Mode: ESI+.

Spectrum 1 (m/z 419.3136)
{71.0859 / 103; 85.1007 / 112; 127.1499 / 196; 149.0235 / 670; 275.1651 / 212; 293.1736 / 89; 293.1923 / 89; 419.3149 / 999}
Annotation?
Likely Diisononyl phthalate, CC(C)CCCCCCOC(=O)c1ccccc1C(=O)OCCCCCCC(C)C or a close isomer (C26H42O4, [M+H]+). Class: Benzene and substituted derivatives. Confidence 0.76. It comes off at 554 s.
Peak assignments: m/z 71.0859 C5H11+ | m/z 85.1007 C6H13+ | m/z 149.0235 C8H5O3+ | m/z 275.1651 C17H23O3+ loss of C9H20O | m/z 293.1736 C17H25O4+ loss of C9H18 | m/z 419.3149 C26H43O4+ precursor
Chance of each structure for C26H42O4 [M+H]+: Diisononyl phthalate, CC(C)CCCCCCOC(=O)c1ccccc1C(=O)OCCCCCCC(C)C 76% | Bis(3,5,5-trimethylhexyl) phthalate, CC(CCOC(=O)c1ccccc1C(=O)OCCC(C)CC(C)(C)C)CC(C)(C)C 8% | none of these 16%

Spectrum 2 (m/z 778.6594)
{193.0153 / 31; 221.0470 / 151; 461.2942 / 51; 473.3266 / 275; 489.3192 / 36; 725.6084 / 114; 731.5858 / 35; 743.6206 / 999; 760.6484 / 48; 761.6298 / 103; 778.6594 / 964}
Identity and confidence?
Losses from the precursor: NH3 to 761.6298, H2O + NH3 to 743.6206. No formula scored well. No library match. It comes off at 550 s.

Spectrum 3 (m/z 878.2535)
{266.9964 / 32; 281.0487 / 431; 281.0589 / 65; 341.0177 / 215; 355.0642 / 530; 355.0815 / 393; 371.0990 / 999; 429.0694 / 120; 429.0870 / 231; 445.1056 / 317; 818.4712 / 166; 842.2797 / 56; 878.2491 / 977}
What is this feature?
Likely siloxane background ion. A better scan would help confirm this. Confidence 0.93. It comes off at 596 s.

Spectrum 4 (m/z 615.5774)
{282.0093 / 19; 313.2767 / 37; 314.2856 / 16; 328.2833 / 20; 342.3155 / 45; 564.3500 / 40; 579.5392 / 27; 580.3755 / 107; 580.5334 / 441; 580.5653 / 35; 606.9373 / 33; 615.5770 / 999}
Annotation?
Tentative composition C37H76NO5+. What was isolated is the M+1 isotope of that ion. Confidence 0.72. It comes off at 497 s.

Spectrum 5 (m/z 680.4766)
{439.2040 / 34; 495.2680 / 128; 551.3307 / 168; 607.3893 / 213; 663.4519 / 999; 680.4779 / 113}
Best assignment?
Likely Tris(2,4-di-tert-butylphenyl)phosphate, CC(C)(C)c1ccc(OP(=O)(Oc2ccc(C(C)(C)C)cc2C(C)(C)C)Oc2ccc(C(C)(C)C)cc2C(C)(C)C)c(C(C)(C)C)c1 or a close isomer (C42H63O4P, [M+NH4]+). Confidence 0.78. It comes off at 626 s.
Peak assignments: m/z 495.2680 C30H40O4P+ loss of C12H27N | m/z 551.3307 C34H48O4P+ loss of C8H19N | m/z 607.3893 C38H56O4P+ loss of C4H11N | m/z 663.4519 C42H64O4P+ loss of NH3 | m/z 680.4779 C42H67NO4P+ precursor
Chance of each structure for C42H63O4P [M+NH4]+: Tris(2,4-di-tert-butylphenyl)phosphate, CC(C)(C)c1ccc(OP(=O)(Oc2ccc(C(C)(C)C)cc2C(C)(C)C)Oc2ccc(C(C)(C)C)cc2C(C)(C)C)c(C(C)(C)C)c1 36% | tris(3,5-ditert-butylphenyl) phosphate, CC(C)(C)c1cc(OP(=O)(Oc2cc(C(C)(C)C)cc(C(C)(C)C)c2)Oc2cc(C(C)(C)C)cc(C(C)(C)C)c2)cc(C(C)(C)C)c1 4% | none of these 60%

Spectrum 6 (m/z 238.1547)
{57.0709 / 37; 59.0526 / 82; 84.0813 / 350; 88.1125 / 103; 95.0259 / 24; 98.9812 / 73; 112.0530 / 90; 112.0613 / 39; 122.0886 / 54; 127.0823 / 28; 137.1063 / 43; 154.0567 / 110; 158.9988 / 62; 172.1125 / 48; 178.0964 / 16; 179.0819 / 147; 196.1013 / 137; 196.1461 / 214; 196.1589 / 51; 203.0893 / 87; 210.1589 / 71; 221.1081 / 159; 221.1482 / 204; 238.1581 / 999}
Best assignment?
Losses from the precursor: CO to 210.1589, C3H9N to 179.0819. Fragments with one fitting formula: 88.1125 C5H14N+, 84.0813 C5H10N+, 57.0709 C4H9+. No formula scored well. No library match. It comes off at 562 s.

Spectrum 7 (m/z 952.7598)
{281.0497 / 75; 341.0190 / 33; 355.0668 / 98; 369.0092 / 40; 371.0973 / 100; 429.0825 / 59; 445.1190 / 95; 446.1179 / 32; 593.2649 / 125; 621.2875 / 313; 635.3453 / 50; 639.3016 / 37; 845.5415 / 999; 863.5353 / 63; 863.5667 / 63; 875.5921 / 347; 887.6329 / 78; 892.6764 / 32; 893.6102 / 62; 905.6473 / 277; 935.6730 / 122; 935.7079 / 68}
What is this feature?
Tentative composition C57H103NNaO8+. Another ion of the same compound would help confirm this. It comes off at 613 s.

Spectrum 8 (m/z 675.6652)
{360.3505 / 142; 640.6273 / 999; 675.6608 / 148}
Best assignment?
Tentative composition C45H87O3+. Another ion of the same compound would help confirm this. It comes off at 566 s.

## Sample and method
Material: lipid standard mixture
Method: positive mode QTOF lipidomics
Run type: standard
Title: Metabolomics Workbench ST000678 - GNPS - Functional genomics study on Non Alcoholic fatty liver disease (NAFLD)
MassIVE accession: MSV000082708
